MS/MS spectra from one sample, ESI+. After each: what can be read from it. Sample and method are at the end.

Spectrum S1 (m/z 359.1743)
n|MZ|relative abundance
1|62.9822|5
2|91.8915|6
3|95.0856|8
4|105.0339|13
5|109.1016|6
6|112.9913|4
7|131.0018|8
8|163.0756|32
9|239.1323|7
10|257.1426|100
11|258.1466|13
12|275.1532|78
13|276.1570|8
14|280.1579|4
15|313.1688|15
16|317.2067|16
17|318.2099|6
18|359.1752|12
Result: Mass differences fit CH2O2 to 313.1688. Fragments with one fitting formula: 109.1016 C8H13+, 95.0856 C7H11+. Candidate ion formulas, none certain: C15H27N4O4S+, score 0.18. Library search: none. Retention 5.4 min.

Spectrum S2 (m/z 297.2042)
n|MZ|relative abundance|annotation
1|69.0703|52|C5H9+
2|73.0399|47|
3|81.0701|31|C6H9+
4|83.0858|37|C6H11+
5|95.0856|42|C7H11+
6|97.1013|26|C7H13+
7|109.1014|100|C8H13+ (loss of C7H17NaO4)
8|111.1170|23|C8H15+ (loss of C7H15NaO4)
9|116.0531|33|
10|121.1014|23|C9H13+ (loss of C6H17NaO4)
11|123.1171|29|C9H15+ (loss of C6H15NaO4)
12|135.1172|19|C10H15+ (loss of C5H15NaO4)
13|137.0966|54|C9H13O+ (loss of C6H17NaO3)
14|139.1121|27|C9H15O+ (loss of C6H15NaO3)
15|149.1328|34|C11H17+ (loss of C4H13NaO4)
16|261.2217|25|
17|279.2320|88|
18|297.2041|20|precursor
Result: Probably MG 12:0, C15H30O4, as [M+Na]+. Another ion of the same compound would help confirm this. (p = 0.81). Retention 5.4 min.

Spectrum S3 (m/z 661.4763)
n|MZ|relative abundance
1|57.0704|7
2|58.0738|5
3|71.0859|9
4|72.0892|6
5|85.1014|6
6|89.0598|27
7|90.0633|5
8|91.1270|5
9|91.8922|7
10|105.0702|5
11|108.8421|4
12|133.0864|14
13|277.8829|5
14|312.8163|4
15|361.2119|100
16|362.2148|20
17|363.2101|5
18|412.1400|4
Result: Fragments with one fitting formula: 133.0864 C6H13O3+, 89.0598 C4H9O2+, 85.1014 C6H13+, 71.0859 C5H11+, 57.0704 C4H9+. Formula: undetermined. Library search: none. Retention 6.0 min.

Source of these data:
Organism or sample type: Homo sapiens
MS platform: Q Exactive
Study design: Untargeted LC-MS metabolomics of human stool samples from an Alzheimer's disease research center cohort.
Run details: material: stool
Study: U19 Stanford ADRC Samples
Tags: metabolomics, stool samples
